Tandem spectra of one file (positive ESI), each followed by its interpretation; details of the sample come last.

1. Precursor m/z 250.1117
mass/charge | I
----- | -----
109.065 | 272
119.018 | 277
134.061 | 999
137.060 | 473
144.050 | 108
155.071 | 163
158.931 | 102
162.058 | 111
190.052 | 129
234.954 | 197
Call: Ranked ion formulas (unconfirmed): C10H20NO4S+ 0.39. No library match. It comes off at 1.2 min.

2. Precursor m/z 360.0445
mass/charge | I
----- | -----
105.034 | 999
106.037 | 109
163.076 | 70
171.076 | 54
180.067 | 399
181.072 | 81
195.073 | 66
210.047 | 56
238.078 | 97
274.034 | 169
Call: No formula scored well. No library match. It comes off at 1.5 min.

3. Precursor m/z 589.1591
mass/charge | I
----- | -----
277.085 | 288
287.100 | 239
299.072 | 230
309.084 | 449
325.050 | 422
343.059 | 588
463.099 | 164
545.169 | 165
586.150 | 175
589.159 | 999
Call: Losses from the precursor: CO2 to 545.169. Ranked ion formulas (unconfirmed): C29H25N4O10+ 0.11. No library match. It comes off at 1.9 min.

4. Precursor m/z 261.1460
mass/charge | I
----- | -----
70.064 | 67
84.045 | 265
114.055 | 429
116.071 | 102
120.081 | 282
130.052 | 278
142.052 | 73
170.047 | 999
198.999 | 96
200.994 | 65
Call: Small ions: 116.071 C5H10NO2+, 70.064 C4H8N+. No formula scored well. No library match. It comes off at 2.7 min.

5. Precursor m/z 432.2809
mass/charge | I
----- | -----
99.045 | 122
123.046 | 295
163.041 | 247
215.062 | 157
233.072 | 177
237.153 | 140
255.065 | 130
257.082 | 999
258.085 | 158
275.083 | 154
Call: Ion formula C18H42NO10+; adduct and structure open. This scan alone may not settle the call. Much of the strong signal is not assigned to this ion. It comes off at 3.0 min.

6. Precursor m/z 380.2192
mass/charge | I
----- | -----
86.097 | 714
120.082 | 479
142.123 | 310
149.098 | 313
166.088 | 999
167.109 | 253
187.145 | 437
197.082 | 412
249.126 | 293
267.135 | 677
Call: Tentative composition C19H30N3O5+. It comes off at 3.2 min.
Chance of each structure for C19H29N3O5 [M+H]+: Ile-Thr-Phe, CCC(C)C(N)C(=O)NC(C(=O)NC(Cc1ccccc1)C(=O)O)C(C)O 0.15 | Leu-Thr-Phe, CC(C)CC(N)C(=O)NC(C(=O)NC(Cc1ccccc1)C(=O)O)C(C)O 0.09 | Thr-Leu-Phe, CC(C)CC(NC(=O)C(N)C(C)O)C(=O)NC(Cc1ccccc1)C(=O)O 0.06 | Thr-Ile-Phe, CCC(C)C(NC(=O)C(N)C(C)O)C(=O)NC(Cc1ccccc1)C(=O)O 0.06 | something else 0.64
Annotated peaks: 86.097 C5H12N+ | 120.082 C8H10N+ | 142.123 C8H16NO+ | 149.098 C10H13O+ | 166.088 C9H12NO2+ | 167.109 C10H15O2+ | 187.145 C9H19N2O2+ | 197.082 C10H13O4+ | 249.126 C13H17N2O3+ | 267.135 C13H19N2O4+

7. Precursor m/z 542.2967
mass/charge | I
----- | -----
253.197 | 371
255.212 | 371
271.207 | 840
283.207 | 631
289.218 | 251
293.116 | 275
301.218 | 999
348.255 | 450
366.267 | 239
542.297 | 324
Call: Tentative composition C27H44NO10+. It comes off at 3.4 min.
Annotated peaks: 253.197 C19H25+ | 255.212 C19H27+ | 271.207 C19H27O+ | 283.207 C20H27O+ | 289.218 C19H29O2+ | 301.218 C20H29O2+ | 348.255 C21H34NO3+ | 366.267 C21H36NO4+ | 542.297 C27H44NO10+ (precursor)

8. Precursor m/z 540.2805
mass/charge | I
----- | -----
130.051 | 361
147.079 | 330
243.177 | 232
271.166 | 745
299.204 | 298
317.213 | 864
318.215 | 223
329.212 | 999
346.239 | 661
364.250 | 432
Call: Losses from the precursor: C6H8O6 to 364.250. Small ions: 130.051 C5H8NO3+. No formula scored well. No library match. It comes off at 3.5 min.

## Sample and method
Sample origin: Homo sapiens
Acquired on: impact
Clinical group: type 1 diabetes
Method: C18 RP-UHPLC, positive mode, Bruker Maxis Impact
Material: Urine
Dataset: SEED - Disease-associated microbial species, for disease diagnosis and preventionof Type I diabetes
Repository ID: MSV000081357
